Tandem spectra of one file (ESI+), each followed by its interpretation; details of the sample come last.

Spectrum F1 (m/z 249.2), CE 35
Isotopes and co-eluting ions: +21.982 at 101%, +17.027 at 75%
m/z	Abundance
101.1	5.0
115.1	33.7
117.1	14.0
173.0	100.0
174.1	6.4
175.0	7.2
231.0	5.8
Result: Best ion formula, uncertain: C13H29O4+. This spectrum alone may not be enough to confirm it. Elutes at 43.5 min.

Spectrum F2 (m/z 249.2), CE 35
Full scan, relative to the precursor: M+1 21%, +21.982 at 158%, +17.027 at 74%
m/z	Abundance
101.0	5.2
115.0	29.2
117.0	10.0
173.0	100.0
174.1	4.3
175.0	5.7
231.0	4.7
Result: Best ion formula, uncertain: C13H29O4+. This spectrum alone may not be enough to confirm it. Elutes at 45.2 min.

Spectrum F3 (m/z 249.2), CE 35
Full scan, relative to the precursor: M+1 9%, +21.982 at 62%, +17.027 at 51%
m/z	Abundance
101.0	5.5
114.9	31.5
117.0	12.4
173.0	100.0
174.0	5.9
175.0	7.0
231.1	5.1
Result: Best ion formula, uncertain: C13H29O4+. This spectrum alone may not be enough to confirm it. Elutes at 42.7 min.

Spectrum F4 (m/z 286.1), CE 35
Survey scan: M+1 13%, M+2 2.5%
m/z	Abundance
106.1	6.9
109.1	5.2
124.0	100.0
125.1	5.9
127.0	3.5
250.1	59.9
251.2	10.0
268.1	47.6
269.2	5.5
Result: Best ion formula, uncertain: C12H16NO7+. This spectrum alone may not be enough to confirm it. Elutes at 13.4 min.

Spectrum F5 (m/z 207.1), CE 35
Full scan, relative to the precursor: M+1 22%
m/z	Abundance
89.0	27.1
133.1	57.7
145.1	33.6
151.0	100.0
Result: Best ion formula, uncertain: C11H15N2O2+. This spectrum alone may not be enough to confirm it. Elutes at 15.8 min.

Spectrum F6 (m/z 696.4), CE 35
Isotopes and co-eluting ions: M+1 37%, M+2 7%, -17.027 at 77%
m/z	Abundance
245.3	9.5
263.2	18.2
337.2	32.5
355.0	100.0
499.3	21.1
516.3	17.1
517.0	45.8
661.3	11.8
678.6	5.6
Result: Best ion formula, uncertain: C37H59N3NaO8+. This spectrum alone may not be enough to confirm it. Elutes at 43.9 min.

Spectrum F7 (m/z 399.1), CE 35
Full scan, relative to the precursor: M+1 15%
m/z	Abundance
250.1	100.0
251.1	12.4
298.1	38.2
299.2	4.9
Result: Best ion formula, uncertain: C15H23N6O5S+. This spectrum alone may not be enough to confirm it. Elutes at 6.1 min.
Structure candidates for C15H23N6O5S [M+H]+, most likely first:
- S-adenosyl-L-methionine, C[S+](CCC(N)C(=O)O)CC1OC(n2cnc3c(N)ncnc32)C(O)C1O 30%
- not listed 70%

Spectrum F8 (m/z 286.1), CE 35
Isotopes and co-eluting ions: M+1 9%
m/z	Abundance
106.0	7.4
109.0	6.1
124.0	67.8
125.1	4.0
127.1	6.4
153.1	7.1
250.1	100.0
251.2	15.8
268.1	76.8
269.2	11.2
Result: Best ion formula, uncertain: C12H16NO7+. This spectrum alone may not be enough to confirm it. Elutes at 14.4 min.

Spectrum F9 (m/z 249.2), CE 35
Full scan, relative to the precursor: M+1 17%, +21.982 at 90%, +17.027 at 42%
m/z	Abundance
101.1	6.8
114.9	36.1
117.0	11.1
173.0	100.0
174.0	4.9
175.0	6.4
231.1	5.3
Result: Best ion formula, uncertain: C13H29O4+. This spectrum alone may not be enough to confirm it. Elutes at 44.3 min.

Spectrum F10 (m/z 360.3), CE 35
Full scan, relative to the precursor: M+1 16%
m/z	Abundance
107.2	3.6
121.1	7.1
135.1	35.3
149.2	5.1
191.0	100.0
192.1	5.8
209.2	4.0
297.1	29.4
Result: Best ion formula, uncertain: C20H42NO4+. This spectrum alone may not be enough to confirm it. Elutes at 45.7 min.

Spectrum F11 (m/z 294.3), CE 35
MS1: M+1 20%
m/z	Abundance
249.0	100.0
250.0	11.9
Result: Best ion formula, uncertain: C15H36NO4+. This spectrum alone may not be enough to confirm it. Elutes at 6.5 min.

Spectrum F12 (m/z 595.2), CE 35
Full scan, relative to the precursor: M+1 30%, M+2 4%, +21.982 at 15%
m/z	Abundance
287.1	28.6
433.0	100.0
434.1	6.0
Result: Best ion formula, uncertain: C27H31O15+. This spectrum alone may not be enough to confirm it. Elutes at 22.8 min.

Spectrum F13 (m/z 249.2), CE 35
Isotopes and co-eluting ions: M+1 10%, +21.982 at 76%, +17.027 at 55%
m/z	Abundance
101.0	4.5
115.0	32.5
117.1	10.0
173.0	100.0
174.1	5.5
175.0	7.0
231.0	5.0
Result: Best ion formula, uncertain: C13H29O4+. This spectrum alone may not be enough to confirm it. Elutes at 41.8 min.

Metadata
Study organism: Arabidopsis thaliana
MS platform: LTQ-FT (Thermo Fisher Scientific)
Run details: organism: Arabidopsis thaliana; tissue: culture cell; ecotype: T87
Study: Arabidopsis thaliana T87 culture cell metabolite analysis
